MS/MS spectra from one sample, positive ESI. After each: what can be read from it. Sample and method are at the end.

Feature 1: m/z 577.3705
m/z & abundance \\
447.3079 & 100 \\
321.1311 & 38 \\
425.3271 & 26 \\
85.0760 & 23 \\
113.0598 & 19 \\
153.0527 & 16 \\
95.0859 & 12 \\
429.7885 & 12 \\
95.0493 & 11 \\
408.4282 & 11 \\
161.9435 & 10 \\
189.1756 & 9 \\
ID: Fragments with one fitting formula: 113.0598 C6H9O2+, 95.0859 C7H11+, 95.0493 C6H7O+, 85.0760 C4H9N2+. Formula: undetermined. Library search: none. tR 11.6 min.

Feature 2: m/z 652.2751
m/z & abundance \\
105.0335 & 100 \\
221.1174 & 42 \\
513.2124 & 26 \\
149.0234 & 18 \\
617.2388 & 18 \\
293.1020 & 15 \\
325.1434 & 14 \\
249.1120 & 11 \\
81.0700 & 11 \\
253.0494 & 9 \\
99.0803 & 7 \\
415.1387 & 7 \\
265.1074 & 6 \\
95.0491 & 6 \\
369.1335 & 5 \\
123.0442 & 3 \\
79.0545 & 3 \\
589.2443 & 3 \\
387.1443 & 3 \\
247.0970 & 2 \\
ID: Neutral losses: H2O + NH3 to 617.2388. Ranked ion formulas (unconfirmed): C35H42NO11+ (score 0.57, explains 100%). Assuming C35H42NO11+: peaks explained: 617.2388 C35H37O10+, 513.2124 C28H33O9+, 415.1387 C22H23O8+, 369.1335 C21H21O6+, 325.1434 C20H21O4+, 293.1020 C15H17O6+, 265.1074 C14H17O5+, 253.0494 C15H9O4+, 249.1120 C14H17O4+, 221.1174 C13H17O3+, 149.0234 C8H5O3+, 105.0335 C7H5O+, 99.0803 C6H11O+, 95.0491 C6H7O+, 81.0700 C6H9+. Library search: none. tR 10.6 min.

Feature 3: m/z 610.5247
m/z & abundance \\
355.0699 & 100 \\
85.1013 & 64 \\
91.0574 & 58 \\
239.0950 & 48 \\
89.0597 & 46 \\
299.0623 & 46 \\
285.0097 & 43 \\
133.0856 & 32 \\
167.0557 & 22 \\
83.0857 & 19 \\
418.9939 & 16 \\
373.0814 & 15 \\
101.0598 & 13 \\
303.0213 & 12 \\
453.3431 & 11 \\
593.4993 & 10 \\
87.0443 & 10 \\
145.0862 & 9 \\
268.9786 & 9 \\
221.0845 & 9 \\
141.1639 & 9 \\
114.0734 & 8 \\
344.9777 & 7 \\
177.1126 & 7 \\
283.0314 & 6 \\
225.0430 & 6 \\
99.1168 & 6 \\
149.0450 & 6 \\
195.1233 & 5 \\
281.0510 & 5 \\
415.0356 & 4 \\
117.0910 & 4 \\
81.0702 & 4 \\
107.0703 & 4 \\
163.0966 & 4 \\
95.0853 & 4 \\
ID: Likely siloxane background ion. tR 12.1 min.

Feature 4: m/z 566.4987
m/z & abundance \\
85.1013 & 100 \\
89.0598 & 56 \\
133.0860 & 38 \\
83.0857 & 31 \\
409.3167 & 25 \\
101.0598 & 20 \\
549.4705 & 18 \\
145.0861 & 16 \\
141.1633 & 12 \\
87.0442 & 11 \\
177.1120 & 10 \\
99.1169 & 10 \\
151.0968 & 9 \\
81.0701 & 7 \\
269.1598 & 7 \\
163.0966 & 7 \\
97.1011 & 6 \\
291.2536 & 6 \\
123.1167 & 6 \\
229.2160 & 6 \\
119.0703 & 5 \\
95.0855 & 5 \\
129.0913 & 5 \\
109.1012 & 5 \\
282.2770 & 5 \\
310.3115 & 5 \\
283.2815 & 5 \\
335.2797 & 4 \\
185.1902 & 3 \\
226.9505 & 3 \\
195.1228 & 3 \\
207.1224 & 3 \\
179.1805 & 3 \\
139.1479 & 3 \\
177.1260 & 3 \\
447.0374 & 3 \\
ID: Likely formula C31H64O7 ([M+NH4]+, ion C31H68NO7+). tR 12.1 min.
Peak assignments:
81.0701 = C6H9+
83.0857 = C6H11+
85.1013 = C6H13+
87.0442 = C4H7O2+
95.0855 = C7H11+
97.1011 = C7H13+
99.1169 = C7H15+
101.0598 = C5H9O2+
109.1012 = C8H13+
119.0703 = C5H11O3+
123.1167 = C9H15+
129.0913 = C7H13O2+
141.1633 = C10H21+
145.0861 = C7H13O3+
151.0968 = C6H15O4+
163.0966 = C7H15O4+
229.2160 = C14H29O2+
269.1598 = C11H25O7+
291.2536 = C16H35O4+
310.3115 = C20H40NO+
335.2797 = C18H39O5+
409.3167 = C21H45O7+ (loss of C10H23N)
Structure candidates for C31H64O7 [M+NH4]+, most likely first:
CCCCCCCCCCCCCOCCOCCOCCOCCOCCOCCOCCCCCC (0.20)
CCCCCCCCCCCCCCCOCCOCCOCCOCCOCCOCCOCCCC (0.13)
CCCCCCCCCCCCOCCOCCOCCOCCOCCOCCOCCCCCCC (0.03)
none of these (0.64)

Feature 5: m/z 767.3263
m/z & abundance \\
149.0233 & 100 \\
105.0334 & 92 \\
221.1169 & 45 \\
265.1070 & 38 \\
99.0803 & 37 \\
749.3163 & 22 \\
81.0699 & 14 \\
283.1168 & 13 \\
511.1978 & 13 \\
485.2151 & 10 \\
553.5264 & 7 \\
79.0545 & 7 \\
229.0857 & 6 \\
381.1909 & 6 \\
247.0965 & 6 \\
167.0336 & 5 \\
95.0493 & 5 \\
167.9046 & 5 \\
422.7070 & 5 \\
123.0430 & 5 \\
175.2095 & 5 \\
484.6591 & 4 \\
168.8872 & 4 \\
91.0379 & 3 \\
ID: Neutral losses: H2O to 749.3163. Fragments with one fitting formula: 99.0803 C6H11O+, 95.0493 C6H7O+, 81.0699 C6H9+, 79.0545 C6H7+. Formula: undetermined. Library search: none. tR 10.0 min.

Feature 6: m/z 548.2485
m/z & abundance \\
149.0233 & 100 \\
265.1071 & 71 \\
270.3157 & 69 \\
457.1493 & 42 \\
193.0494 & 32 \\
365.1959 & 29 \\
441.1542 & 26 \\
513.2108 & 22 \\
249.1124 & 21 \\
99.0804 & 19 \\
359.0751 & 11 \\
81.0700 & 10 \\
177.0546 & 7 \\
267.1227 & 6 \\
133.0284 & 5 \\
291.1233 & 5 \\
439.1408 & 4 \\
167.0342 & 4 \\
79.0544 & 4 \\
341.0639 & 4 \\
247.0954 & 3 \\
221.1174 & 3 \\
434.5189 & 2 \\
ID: Ion formula probably C28H38NO10+. Another ion of the same compound would help confirm this. tR 10.0 min.
Peak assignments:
81.0700 = C6H9+
99.0804 = C6H11O+
133.0284 = C8H5O2+
149.0233 = C8H5O3+
177.0546 = C10H9O3+
193.0494 = C10H9O4+
249.1124 = C14H17O4+
265.1071 = C14H17O5+
267.1227 = C14H19O5+
291.1233 = C16H19O5+
365.1959 = C20H29O6+ (loss of C8H9NO4)
513.2108 = C28H33O9+ (loss of H2O + NH3)

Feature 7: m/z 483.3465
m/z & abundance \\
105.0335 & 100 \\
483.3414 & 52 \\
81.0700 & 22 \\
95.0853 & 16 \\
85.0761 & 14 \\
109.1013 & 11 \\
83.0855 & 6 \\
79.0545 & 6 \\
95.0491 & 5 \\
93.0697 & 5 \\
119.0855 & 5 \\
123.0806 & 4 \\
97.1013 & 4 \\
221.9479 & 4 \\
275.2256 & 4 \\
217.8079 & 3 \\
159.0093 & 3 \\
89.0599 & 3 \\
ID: Ranked ion formulas (unconfirmed): C31H47O4+ (score 0.88, explains 78%). Top candidate: [M+H]+ of C31H46O4. Assuming C31H47O4+: fragment formulas: 119.0855 C9H11+, 109.1013 C8H13+, 105.0335 C7H5O+, 95.0853 C7H11+, 95.0491 C6H7O+, 93.0697 C7H9+, 83.0855 C6H11+, 81.0700 C6H9+, 79.0545 C6H7+. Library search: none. tR 11.3 min.

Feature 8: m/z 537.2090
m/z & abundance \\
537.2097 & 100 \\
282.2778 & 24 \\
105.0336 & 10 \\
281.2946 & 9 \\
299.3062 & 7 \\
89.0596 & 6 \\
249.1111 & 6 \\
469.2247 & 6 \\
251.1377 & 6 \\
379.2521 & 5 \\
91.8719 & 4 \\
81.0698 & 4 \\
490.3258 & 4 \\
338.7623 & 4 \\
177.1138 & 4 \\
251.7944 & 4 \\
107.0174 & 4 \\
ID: Fragments with one fitting formula: 89.0596 C4H9O2+, 81.0698 C6H9+. Formula: undetermined. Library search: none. tR 10.8 min.

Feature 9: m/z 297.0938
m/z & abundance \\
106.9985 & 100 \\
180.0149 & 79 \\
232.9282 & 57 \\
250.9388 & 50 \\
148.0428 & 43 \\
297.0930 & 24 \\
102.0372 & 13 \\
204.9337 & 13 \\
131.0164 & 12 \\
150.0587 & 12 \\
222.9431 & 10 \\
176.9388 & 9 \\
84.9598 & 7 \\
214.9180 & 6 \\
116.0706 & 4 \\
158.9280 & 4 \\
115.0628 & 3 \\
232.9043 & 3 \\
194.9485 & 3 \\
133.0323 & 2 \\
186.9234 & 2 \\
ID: Likely Penicillamine disulfide, CC(C)(SSC(C)(C)C(N)C(=O)O)C(N)C(=O)O (C10H20N2O4S2, [M+H]+). Class: Carboxylic acids and derivatives. tR 0.9 min.
Peak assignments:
102.0372 = C4H8NS+ (loss of C6H13NO4S)
106.9985 = C3H7S2+ (loss of C7H14N2O4)
131.0164 = C5H7O2S+ (loss of C5H14N2O2S)
148.0428 = C5H10NO2S+ (loss of C5H11NO2S)
150.0587 = C5H12NO2S+ (loss of C5H9NO2S)
180.0149 = C5H10NO2S2+ (loss of C5H11NO2)
297.0930 = precursor
Structure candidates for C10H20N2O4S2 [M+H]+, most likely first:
Penicillamine disulfide, CC(C)(SSC(C)(C)C(N)C(=O)O)C(N)C(=O)O (0.89)
none of these (0.11)

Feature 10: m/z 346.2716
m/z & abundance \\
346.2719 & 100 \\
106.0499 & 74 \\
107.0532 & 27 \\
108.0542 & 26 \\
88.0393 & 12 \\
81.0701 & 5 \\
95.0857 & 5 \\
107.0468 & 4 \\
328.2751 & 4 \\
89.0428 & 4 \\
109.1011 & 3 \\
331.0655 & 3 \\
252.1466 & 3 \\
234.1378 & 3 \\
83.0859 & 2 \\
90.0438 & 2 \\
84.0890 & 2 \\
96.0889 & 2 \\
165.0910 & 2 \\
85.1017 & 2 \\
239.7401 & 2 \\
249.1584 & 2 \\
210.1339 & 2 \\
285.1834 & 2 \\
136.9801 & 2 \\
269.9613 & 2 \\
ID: Composition C20H37NNaO2+; not identified further. Another ion of the same compound would help confirm this. tR 10.7 min.

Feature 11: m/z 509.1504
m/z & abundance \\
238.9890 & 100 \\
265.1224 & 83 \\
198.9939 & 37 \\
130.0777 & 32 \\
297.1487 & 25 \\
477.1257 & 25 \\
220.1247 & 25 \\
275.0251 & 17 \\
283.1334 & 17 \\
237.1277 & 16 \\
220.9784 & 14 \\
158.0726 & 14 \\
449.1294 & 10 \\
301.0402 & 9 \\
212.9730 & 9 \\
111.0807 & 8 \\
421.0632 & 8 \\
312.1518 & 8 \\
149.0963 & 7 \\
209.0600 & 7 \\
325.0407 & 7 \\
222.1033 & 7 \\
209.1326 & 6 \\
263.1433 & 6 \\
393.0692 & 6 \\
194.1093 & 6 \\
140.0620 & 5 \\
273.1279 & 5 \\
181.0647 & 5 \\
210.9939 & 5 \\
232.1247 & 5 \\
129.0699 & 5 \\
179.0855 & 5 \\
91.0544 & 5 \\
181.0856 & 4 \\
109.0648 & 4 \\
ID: Probably not a sample metabolite as such: calcium adduct ion, CaC15H32N3O12Na+. tR 11.2 min.

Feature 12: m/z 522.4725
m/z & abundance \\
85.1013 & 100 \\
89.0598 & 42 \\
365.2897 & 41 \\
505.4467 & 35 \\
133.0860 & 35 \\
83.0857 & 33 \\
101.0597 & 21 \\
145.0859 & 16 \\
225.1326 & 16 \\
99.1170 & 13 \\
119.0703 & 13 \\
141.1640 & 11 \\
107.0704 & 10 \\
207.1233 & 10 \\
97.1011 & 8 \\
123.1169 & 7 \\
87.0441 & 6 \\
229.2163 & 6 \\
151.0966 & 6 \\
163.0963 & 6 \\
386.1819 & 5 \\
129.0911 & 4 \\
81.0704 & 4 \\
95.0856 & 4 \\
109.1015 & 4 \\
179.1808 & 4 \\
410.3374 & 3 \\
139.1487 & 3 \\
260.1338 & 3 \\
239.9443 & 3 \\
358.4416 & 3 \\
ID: Ion formula probably C29H64NO6+. tR 12.2 min.
Peak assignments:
81.0704 = C6H9+
83.0857 = C6H11+
85.1013 = C6H13+
87.0441 = C4H7O2+
95.0856 = C7H11+
97.1011 = C7H13+
99.1170 = C7H15+
101.0597 = C5H9O2+
107.0704 = C4H11O3+
109.1015 = C8H13+
119.0703 = C5H11O3+
123.1169 = C9H15+
129.0911 = C7H13O2+
141.1640 = C10H21+
145.0859 = C7H13O3+
151.0966 = C6H15O4+
163.0963 = C7H15O4+
207.1233 = C9H19O5+
225.1326 = C9H21O6+
229.2163 = C14H29O2+
365.2897 = C19H41O6+ (loss of C10H23N)
505.4467 = C29H61O6+ (loss of NH3)

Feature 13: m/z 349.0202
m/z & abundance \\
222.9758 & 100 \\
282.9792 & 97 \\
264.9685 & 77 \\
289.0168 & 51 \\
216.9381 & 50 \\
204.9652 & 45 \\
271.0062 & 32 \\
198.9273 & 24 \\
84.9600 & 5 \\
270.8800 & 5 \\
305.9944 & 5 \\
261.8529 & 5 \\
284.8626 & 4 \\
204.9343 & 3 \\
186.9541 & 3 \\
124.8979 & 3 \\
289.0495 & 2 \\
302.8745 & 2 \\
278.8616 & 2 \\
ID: Likely inorganic or metal-containing ion. tR 0.7 min.

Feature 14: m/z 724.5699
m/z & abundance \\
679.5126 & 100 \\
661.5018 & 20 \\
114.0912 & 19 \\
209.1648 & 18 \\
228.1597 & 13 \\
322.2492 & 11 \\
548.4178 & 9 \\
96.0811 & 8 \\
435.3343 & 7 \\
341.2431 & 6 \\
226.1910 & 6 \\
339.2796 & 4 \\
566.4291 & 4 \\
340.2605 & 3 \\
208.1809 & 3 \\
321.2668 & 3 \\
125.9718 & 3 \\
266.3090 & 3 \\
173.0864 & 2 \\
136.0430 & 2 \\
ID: Neutral losses: C2H7N to 679.5126. Fragments with one fitting formula: 114.0912 C6H12NO+, 96.0811 C6H10N+. Formula: undetermined. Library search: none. tR 5.2 min.

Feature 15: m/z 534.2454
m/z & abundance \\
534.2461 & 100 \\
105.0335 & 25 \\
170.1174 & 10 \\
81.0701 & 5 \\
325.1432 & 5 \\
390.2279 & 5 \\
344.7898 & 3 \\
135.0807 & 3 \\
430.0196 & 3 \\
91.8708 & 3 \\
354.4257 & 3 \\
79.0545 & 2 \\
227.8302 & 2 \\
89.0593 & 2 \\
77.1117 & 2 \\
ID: Fragments with one fitting formula: 170.1174 C9H16NO2+, 135.0807 C9H11O+, 89.0593 C4H9O2+, 81.0701 C6H9+, 79.0545 C6H7+. Ranked ion formulas (unconfirmed): C24H41NO10P+ (score 0.21, explains 67%); C29H37NNaO7+ (score 0.09, explains 67%). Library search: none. tR 10.3 min.

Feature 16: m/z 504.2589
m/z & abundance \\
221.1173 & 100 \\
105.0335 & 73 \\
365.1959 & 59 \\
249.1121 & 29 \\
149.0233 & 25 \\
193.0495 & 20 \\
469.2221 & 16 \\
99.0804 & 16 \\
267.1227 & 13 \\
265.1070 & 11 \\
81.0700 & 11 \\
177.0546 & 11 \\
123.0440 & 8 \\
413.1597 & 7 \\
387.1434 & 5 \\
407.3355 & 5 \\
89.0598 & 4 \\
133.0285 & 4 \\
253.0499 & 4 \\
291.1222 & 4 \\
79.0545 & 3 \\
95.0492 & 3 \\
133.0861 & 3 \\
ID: Ion formula probably C27H38NO8+. tR 10.6 min.
Peak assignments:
81.0700 = C6H9+
99.0804 = C6H11O+
105.0335 = C7H5O+
123.0440 = C7H7O2+
133.0285 = C8H5O2+
149.0233 = C8H5O3+
177.0546 = C10H9O3+
193.0495 = C10H9O4+
221.1173 = C13H17O3+
249.1121 = C14H17O4+
265.1070 = C14H17O5+
267.1227 = C14H19O5+
365.1959 = C20H29O6+ (loss of C7H9NO2)
387.1434 = C21H23O7+ (loss of C6H15NO)
469.2221 = C27H33O7+ (loss of H2O + NH3)

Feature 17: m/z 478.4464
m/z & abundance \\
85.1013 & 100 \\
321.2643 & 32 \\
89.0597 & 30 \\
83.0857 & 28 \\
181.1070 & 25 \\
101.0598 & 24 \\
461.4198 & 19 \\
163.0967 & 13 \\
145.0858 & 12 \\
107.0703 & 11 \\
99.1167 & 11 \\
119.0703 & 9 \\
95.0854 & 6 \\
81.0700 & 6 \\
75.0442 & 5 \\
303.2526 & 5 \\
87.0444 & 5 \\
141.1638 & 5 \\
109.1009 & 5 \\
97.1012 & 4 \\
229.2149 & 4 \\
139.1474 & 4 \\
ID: Ion formula probably C27H60NO5+. tR 12.3 min.
Peak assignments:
75.0442 = C3H7O2+
81.0700 = C6H9+
83.0857 = C6H11+
85.1013 = C6H13+
87.0444 = C4H7O2+
95.0854 = C7H11+
97.1012 = C7H13+
99.1167 = C7H15+
101.0598 = C5H9O2+
107.0703 = C4H11O3+
109.1009 = C8H13+
119.0703 = C5H11O3+
141.1638 = C10H21+
145.0858 = C7H13O3+
163.0967 = C7H15O4+
181.1070 = C7H17O5+
321.2643 = C17H37O5+ (loss of C10H23N)
461.4198 = C27H57O5+ (loss of NH3)

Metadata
Source given for the study: environmental samples
MS platform: Q Exactive
Extract: solid phase extraction (PPL), methanol
Method: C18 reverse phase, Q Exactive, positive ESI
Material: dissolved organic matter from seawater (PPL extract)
Data set: Lab ETNP 2017 and 2018
Tags: DOM, marine metabolomes
